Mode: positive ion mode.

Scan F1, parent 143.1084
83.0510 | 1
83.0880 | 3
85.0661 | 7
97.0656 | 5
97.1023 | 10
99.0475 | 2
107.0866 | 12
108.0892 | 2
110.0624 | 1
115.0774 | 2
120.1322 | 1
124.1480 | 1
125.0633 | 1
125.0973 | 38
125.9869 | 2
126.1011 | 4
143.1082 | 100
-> Losses from the precursor: H2O to 125.0973, 2 H2O to 107.0866, CH2O2 to 97.1023, C2H6O to 97.0656. tR 56 s.

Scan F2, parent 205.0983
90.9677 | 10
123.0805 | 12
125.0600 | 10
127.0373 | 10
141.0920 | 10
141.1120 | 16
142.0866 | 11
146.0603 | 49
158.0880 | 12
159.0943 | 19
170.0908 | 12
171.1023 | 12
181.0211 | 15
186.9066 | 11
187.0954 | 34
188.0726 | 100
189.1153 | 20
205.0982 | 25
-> C11H13N2O2+; most likely C11H12N2O2 as [M+H]+. No structure assigned. tR 56 s.

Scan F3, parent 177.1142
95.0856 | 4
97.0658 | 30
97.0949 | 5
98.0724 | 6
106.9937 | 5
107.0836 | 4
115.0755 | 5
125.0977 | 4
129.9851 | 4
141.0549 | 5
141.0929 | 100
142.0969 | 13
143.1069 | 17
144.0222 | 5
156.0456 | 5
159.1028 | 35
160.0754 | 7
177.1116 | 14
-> Losses from the precursor: H2O to 159.1028, 2 H2O to 141.0929. By mass alone: 143.1069 C8H15O2+. tR 57 s.

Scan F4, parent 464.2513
105.0391 | 38
111.0765 | 20
128.0930 | 38
155.0855 | 52 = C12H11+
162.1052 | 24
252.1351 | 46
255.0541 | 19
260.0883 | 21 = C9H14N3O6+
270.1441 | 21 = C12H20N3O4+
292.1379 | 21 = C13H18N5O3+
310.1805 | 42 = C20H24NO2+
311.1737 | 28 = C19H23N2O2+
326.1855 | 21 = C19H24N3O2+
332.2086 | 19
337.1032 | 24
349.1859 | 32 = C17H25N4O4+
447.1324 | 20
464.2496 | 100 = C22H34N5O6+ (precursor)
-> Tentative composition C22H34N5O6+. The call may need more than this one scan. Confidence 0.66. tR 59 s.
Ranked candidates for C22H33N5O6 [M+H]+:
NCC(=O)N1CCCC1C(=O)N1CCCC1C(=O)N1CCCC1C(=O)N1CCCC1C(=O)O (48%)
none of these (52%)

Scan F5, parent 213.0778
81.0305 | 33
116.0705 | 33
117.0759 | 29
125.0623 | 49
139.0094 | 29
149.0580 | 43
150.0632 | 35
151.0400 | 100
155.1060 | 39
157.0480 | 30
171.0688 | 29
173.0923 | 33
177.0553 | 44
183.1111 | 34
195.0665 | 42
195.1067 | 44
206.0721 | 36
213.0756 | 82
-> Losses from the precursor: H2O to 195.0665, 2 H2O to 177.0553. tR 59 s.

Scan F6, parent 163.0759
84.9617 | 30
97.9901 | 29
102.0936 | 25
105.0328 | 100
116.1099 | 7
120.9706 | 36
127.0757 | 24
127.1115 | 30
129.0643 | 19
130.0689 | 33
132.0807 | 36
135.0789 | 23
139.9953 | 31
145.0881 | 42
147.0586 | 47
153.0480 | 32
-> No confident match or formula. tR 60 s.

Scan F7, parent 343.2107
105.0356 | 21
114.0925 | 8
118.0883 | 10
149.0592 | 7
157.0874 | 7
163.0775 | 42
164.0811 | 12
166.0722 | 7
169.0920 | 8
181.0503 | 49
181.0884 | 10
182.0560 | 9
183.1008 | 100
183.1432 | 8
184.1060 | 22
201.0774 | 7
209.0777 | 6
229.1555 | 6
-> Tentative composition C16H32NaO6+. This scan alone may not settle the call. tR 62 s.

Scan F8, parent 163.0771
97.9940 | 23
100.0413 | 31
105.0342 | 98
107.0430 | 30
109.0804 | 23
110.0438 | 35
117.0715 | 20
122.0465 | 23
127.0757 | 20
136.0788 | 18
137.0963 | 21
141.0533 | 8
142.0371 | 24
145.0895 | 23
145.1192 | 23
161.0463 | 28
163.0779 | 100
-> Losses from the precursor: CH2O2 to 117.0715. tR 65 s.

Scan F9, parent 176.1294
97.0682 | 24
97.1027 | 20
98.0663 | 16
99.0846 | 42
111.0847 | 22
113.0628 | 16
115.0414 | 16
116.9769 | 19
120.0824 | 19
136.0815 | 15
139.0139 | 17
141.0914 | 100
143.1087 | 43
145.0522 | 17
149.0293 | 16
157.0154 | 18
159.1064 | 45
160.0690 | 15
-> Tentative composition C8H18NO3+. This scan alone may not settle the call. Some main peaks are unassigned, so the spectrum may be mixed. tR 65 s.

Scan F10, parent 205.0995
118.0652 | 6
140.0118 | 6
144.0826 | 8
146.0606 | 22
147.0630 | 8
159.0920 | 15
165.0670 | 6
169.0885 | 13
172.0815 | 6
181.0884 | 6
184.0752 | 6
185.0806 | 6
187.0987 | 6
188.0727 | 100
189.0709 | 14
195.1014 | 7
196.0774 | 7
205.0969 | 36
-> Formula candidates: C8H17N2O2S+ (score 0.35, explains 28%). Losses from the precursor: NH3 to 188.0727. tR 67 s.

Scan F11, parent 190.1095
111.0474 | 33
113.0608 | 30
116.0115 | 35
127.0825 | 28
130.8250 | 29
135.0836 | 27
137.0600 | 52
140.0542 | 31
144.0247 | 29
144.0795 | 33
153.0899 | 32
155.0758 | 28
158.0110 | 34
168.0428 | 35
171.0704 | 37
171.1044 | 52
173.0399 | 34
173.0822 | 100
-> Losses from the precursor: NH3 to 173.0822. By mass alone: 144.0795 C10H10N+. tR 69 s.

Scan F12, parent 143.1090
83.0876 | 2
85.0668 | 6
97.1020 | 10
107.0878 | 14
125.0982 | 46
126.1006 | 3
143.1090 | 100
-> Losses from the precursor: H2O to 125.0982, 2 H2O to 107.0878, CH2O2 to 97.1020. tR 70 s.

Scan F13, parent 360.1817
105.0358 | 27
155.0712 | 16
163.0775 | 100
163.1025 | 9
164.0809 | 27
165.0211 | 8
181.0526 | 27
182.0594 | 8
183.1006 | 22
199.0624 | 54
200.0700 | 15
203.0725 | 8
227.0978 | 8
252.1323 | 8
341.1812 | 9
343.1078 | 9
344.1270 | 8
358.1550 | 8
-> Tentative composition C20H26NO5+. Some main peaks are unassigned, so the spectrum may be mixed. tR 70 s.

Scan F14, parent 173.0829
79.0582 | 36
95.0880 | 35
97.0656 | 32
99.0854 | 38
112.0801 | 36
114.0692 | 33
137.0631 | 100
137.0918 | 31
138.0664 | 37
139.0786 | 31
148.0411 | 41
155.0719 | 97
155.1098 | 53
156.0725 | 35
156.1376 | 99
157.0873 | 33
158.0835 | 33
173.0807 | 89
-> Losses from the precursor: H2O to 155.0719. tR 70 s.

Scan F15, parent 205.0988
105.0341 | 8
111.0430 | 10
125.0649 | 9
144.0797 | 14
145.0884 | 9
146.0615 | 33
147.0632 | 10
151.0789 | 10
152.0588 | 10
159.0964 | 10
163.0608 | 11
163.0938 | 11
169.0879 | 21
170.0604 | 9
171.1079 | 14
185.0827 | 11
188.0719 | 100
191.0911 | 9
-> Composition C11H13N2O2+; not identified further. This scan alone may not settle the call. tR 71 s.

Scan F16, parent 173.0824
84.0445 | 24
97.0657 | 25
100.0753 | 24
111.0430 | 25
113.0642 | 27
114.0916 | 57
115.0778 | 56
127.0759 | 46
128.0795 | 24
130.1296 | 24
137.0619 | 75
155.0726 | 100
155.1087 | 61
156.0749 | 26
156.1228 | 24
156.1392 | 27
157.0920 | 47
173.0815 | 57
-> Losses from the precursor: CH2O2 to 127.0759. tR 72 s.

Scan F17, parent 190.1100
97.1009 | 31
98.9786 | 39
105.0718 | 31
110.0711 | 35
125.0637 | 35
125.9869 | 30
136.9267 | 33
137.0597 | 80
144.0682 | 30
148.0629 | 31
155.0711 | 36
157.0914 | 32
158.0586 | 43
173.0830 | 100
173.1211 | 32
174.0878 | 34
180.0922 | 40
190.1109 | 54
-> Losses from the precursor: NH3 to 173.0830, H2O + NH3 to 155.0711, C3H6 to 148.0629, C2H6O to 144.0682. By mass alone: 97.1009 C7H13+. tR 72 s.

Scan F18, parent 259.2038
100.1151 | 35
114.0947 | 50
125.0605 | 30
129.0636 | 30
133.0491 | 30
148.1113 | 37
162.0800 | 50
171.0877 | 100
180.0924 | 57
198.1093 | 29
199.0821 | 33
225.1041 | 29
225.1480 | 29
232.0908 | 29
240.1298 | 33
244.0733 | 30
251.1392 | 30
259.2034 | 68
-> Not annotated. tR 72 s.

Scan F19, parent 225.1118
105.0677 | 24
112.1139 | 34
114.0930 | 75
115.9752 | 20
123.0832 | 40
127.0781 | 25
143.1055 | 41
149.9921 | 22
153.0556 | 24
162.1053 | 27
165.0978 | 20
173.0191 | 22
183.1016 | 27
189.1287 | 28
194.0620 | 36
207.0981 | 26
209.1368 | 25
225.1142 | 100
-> Unknown. tR 72 s.

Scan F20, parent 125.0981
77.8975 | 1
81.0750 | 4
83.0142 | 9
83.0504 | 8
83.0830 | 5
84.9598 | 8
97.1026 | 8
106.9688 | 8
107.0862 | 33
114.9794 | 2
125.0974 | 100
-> Losses from the precursor: H2O to 107.0862, CO to 97.1026, C3H6 to 83.0504. tR 75 s.

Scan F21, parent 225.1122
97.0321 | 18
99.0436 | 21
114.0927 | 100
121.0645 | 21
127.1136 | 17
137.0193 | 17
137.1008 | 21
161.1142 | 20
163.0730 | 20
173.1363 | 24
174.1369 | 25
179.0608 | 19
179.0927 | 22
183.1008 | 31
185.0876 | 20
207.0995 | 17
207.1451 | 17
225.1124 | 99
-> Tentative composition C12H17O4+. This scan alone may not settle the call. Some main peaks are unassigned, so the spectrum may be mixed. tR 76 s.

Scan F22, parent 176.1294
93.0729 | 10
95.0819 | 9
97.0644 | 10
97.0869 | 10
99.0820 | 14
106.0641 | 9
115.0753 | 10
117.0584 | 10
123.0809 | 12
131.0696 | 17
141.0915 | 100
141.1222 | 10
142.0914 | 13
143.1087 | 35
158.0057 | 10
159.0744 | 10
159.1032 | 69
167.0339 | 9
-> Tentative composition C8H18NO3+. This scan alone may not settle the call. tR 77 s.

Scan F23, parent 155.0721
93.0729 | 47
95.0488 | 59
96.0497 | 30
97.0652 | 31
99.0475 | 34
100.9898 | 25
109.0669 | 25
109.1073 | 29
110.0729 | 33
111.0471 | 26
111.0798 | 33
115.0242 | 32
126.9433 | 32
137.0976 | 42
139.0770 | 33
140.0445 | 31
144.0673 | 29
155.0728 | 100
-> Losses from the precursor: CH2O2 to 109.0669. By mass alone: 97.0652 C6H9O+. tR 77 s.

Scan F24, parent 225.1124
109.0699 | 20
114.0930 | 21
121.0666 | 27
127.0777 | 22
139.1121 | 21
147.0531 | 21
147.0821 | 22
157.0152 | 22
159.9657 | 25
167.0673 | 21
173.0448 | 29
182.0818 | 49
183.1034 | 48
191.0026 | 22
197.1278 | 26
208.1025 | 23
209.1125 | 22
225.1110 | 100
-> Tentative composition C12H17O4+. This scan alone may not settle the call. Some main peaks are unassigned, so the spectrum may be mixed. tR 77 s.

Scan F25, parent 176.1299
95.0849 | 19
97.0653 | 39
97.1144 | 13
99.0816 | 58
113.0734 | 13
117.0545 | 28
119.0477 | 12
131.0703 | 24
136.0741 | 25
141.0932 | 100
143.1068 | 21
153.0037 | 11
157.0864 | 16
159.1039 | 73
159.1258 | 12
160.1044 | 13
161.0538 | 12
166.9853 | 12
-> Losses from the precursor: C2H7N to 131.0703. By mass alone: 143.1068 C8H15O2+, 131.0703 C6H11O3+, 117.0545 C5H9O3+. tR 78 s.

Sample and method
Organism: Homo sapiens
MS platform: maXis
Preparation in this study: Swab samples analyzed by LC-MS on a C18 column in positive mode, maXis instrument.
Material: swab, mouth
Method: C18 column, positive mode, maXis
Data set: Surferbiome London
MassIVE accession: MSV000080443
